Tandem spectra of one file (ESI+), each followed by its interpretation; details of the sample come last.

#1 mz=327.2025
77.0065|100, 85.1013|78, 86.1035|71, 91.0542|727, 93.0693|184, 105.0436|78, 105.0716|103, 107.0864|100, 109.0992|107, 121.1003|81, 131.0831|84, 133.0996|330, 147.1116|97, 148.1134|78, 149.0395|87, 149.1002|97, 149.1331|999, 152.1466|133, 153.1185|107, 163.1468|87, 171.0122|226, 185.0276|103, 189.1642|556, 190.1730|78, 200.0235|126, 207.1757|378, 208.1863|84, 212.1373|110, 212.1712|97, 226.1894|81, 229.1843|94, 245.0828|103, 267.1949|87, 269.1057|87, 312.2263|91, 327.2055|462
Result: Small ions: 147.1116 C6H15N2O2+, 121.1003 C9H13+, 93.0693 C7H9+, 91.0542 C7H7+, 85.1013 C6H13+. No formula scored well. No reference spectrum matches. RT = 5.4 min

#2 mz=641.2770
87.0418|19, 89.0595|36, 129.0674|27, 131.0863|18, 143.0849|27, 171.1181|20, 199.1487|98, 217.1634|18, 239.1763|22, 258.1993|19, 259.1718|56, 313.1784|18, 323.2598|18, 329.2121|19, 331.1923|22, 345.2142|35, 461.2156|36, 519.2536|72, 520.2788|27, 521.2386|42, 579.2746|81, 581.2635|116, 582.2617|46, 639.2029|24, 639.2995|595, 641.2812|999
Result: Best ion formula, uncertain: C29H46NaO14+. This scan alone may not settle the call. RT = 5.3 min

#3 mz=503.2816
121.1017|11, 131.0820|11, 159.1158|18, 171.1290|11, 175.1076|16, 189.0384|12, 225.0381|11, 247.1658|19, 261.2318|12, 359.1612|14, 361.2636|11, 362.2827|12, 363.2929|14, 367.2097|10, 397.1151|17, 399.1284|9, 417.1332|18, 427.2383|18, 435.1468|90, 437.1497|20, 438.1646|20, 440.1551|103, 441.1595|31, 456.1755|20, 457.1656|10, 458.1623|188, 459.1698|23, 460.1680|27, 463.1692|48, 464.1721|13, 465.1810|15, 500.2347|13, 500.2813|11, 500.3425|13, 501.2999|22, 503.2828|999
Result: Small ions: 159.1158 C12H15+, 121.1017 C9H13+. No formula scored well. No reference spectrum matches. RT = 5.4 min

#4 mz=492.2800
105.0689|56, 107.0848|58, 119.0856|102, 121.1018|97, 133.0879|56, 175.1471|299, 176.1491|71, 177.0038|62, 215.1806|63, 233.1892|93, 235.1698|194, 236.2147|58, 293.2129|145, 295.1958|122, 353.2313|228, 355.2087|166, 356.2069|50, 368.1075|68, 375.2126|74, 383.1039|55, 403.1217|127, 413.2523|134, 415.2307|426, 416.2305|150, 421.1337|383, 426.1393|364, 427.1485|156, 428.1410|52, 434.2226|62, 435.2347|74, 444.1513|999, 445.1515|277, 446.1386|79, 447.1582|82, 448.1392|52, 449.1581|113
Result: The ion is C23H42NO10+. This scan alone may not settle the call. Some main peaks are unassigned, so the spectrum may be mixed. RT = 5.3 min

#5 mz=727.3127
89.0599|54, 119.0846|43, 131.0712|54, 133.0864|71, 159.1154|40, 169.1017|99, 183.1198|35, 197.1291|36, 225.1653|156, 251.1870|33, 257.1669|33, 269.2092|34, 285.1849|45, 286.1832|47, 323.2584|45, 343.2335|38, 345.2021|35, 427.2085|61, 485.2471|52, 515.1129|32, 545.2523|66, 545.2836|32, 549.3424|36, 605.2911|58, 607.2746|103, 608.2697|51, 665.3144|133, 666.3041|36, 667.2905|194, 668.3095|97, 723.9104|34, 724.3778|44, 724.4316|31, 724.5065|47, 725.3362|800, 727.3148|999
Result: Best ion formula, uncertain: C33H52NaO16+. This scan alone may not settle the call. RT = 5.4 min

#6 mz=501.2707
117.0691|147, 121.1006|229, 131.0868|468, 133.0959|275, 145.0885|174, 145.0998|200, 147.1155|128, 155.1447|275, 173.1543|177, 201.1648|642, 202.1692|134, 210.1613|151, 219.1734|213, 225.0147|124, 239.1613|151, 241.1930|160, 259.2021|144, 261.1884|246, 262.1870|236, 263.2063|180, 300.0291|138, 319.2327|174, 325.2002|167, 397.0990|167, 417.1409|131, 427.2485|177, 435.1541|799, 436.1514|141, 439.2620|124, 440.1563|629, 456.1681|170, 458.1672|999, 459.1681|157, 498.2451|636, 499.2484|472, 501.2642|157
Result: Best ion formula, uncertain: C25H41O10+. This scan alone may not settle the call. Some main peaks are unassigned, so the spectrum may be mixed. RT = 5.5 min

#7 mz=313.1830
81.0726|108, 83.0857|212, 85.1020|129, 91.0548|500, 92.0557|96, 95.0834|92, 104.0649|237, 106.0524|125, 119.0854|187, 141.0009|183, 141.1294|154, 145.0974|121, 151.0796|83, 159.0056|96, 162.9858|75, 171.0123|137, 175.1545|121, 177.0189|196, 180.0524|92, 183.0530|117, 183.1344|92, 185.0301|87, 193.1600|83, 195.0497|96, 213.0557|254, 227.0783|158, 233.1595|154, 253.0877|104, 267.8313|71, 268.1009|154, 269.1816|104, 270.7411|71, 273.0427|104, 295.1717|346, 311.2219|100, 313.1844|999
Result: Best ion formula, uncertain: C17H29O3S+. RT = 5.3 min

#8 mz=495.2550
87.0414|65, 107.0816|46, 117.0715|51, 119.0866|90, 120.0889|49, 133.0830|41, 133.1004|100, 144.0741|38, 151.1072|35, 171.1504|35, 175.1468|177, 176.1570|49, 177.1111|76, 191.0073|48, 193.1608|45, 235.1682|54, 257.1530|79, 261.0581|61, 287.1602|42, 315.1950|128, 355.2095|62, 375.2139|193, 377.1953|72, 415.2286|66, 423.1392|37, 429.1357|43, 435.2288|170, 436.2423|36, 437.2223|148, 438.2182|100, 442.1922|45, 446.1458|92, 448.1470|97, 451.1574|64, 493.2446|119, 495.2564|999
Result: Best ion formula, uncertain: C24H40NaO9+. This scan alone may not settle the call. RT = 5.3 min

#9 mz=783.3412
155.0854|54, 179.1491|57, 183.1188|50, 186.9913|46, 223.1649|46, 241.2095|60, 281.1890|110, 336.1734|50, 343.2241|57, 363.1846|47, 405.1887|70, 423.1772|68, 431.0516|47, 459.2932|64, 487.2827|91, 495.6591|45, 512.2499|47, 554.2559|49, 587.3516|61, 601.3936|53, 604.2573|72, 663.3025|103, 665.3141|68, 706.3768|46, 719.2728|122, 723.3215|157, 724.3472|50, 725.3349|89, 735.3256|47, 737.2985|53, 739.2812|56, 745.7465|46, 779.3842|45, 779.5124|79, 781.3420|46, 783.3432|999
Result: Best ion formula, uncertain: C36H56NaO17+. This scan alone may not settle the call. RT = 5.4 min.
Peaks:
- 155.0854 C12H11+
- 281.1890 C20H25O+
- 336.1734 C22H24O3+•
- 587.3516 C32H52NaO8+
- 663.3025 C34H47O13+
- 737.2985 C34H50NaO16+ (C2H6O lost)
- 739.2812 C33H48NaO17+ (C3H8 lost)
- 783.3432 precursor

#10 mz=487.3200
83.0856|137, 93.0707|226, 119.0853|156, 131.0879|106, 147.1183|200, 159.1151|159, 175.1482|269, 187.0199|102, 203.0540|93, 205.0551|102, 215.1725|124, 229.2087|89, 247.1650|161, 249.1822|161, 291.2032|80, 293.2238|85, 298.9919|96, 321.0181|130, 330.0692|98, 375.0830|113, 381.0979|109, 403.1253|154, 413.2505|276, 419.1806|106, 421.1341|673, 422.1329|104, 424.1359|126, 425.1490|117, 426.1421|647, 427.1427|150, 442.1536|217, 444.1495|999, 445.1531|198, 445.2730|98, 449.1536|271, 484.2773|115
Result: Small ions: 119.0853 C9H11+, 83.0856 C6H11+. No formula scored well. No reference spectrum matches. RT = 5.3 min

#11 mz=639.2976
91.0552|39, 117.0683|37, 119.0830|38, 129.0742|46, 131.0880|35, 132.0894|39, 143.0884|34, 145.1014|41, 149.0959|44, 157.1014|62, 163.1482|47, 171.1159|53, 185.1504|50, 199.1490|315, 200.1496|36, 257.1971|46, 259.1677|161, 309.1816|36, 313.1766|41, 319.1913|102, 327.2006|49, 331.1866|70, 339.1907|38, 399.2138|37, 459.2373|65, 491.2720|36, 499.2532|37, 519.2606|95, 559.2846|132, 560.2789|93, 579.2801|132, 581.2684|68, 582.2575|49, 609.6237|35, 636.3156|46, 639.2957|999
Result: Best ion formula, uncertain: C30H48NaO13+. This scan alone may not settle the call. RT = 5.3 min.
Peaks:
- 145.1014 C11H13+
- 149.0959 C10H13O+
- 157.1014 C12H13+
- 163.1482 C12H19+
- 171.1159 C13H15+
- 199.1490 C15H19+
- 309.1816 C19H26NaO2+
- 313.1766 C18H26NaO3+
- 319.1913 C19H27O4+
- 327.2006 C14H31O8+
- 331.1866 C18H28NaO4+
- 339.1907 C20H28NaO3+
- 399.2138 C22H32NaO5+
- 519.2606 C28H39O9+
- 559.2846 C29H44NaO9+ (CH4O4 lost)
- 639.2957 precursor

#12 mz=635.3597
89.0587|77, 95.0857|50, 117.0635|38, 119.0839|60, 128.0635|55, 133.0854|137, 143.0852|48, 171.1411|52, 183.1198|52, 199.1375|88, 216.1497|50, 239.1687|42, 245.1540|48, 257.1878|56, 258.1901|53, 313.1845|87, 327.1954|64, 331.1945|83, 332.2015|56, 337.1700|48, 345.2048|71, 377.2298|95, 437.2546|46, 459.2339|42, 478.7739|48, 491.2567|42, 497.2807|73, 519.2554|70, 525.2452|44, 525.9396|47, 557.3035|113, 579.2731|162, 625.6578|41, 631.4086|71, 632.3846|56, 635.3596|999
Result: Small ions: 143.0852 C11H11+, 95.0857 C7H11+, 89.0587 C4H9O2+. No formula scored well. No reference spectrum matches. RT = 5.4 min

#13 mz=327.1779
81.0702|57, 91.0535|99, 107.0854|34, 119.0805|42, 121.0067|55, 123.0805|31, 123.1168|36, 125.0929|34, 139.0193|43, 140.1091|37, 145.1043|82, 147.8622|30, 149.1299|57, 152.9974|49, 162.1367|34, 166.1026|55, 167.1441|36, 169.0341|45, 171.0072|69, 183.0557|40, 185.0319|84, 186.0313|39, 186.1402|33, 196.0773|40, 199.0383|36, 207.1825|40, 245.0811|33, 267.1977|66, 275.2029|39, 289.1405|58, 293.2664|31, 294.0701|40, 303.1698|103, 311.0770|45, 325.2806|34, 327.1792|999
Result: Small ions: 123.1168 C9H15+, 123.0805 C8H11O+, 119.0805 C4H11N2O2+, 107.0854 C8H11+, 91.0535 C7H7+, 81.0702 C6H9+. No formula scored well. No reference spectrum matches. RT = 5.5 min

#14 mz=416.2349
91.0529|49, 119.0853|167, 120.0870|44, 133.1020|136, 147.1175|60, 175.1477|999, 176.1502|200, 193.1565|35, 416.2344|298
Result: Tentatively Cc1cc(C(C)(C)C)cc(C)c1CN1CCN(c2ccc(S(N)(=O)=O)cc2)CC1 (C23H33N3O2S, [M+H]+). RT = 5.4 min.
Structure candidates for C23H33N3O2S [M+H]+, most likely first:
- Cc1cc(C(C)(C)C)cc(C)c1CN1CCN(c2ccc(S(N)(=O)=O)cc2)CC1 (53%)
- something else (47%)
Peaks:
- 119.0853 C9H11+
- 147.1175 C11H15+
- 175.1477 C13H19+
- 416.2344 precursor

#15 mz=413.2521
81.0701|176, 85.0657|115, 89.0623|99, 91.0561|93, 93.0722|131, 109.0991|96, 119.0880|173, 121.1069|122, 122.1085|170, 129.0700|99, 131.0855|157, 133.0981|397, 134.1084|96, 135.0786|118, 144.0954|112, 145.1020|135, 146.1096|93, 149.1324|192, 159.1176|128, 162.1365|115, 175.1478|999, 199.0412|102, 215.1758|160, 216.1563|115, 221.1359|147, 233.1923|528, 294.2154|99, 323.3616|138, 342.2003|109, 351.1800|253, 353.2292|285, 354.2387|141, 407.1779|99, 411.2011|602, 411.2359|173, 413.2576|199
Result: The ion is C22H37O7+. RT = 5.3 min

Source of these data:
Organism: Homo sapiens
Mass spectrometer: maXis impact HD
Study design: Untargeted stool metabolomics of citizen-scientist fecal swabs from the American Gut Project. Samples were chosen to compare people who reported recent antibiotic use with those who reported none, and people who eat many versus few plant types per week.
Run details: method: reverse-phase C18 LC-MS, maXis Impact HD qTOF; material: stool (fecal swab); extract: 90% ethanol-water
Project: American Gut Phase 1 - Metabolomics
